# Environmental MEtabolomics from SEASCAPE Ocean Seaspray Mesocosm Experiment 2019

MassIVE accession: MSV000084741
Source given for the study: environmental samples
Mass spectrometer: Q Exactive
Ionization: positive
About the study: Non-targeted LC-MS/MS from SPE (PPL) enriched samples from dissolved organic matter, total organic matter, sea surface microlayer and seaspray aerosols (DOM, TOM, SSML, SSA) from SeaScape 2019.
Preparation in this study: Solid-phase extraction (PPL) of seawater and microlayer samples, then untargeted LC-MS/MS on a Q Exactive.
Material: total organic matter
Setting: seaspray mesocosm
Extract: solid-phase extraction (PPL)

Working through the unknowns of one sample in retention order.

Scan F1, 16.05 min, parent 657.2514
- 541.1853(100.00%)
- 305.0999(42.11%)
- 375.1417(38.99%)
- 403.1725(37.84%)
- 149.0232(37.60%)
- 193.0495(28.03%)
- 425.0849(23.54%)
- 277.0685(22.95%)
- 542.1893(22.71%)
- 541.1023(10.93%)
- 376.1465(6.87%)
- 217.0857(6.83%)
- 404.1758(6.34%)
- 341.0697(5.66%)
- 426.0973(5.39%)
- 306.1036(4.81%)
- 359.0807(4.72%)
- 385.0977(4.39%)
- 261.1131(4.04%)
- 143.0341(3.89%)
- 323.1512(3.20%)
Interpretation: Peaks explained: 375.1417 C18H24NaO7+, 305.0999 C14H18NaO6+. C32H42NaO13+; most likely C32H42O13 as [M+Na]+. No structure assigned.

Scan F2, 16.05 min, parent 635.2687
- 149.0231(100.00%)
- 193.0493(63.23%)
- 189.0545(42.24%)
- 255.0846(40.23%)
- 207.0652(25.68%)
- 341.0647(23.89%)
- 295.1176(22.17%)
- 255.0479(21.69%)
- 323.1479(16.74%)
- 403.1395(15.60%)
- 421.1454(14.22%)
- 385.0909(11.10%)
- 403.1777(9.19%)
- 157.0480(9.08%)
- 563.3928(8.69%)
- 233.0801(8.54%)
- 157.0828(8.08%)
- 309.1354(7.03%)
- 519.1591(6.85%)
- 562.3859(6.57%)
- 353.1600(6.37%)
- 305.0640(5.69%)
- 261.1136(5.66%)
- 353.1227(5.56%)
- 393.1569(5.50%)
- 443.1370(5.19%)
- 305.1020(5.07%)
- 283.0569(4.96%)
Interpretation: C32H43O13+; most likely C32H42O13 as [M+H]+. No structure assigned. This ion alone may not settle the call.

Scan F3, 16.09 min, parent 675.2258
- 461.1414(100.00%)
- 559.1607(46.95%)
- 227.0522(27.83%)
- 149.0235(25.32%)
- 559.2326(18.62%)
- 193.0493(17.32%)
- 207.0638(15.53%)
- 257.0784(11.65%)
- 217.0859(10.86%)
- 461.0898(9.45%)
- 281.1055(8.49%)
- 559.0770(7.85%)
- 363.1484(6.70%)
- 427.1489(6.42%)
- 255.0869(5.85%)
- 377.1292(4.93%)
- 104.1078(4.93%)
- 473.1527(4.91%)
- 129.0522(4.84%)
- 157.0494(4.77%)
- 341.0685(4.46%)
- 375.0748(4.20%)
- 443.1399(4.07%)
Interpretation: Ion formula probably C31H40NaO15+.
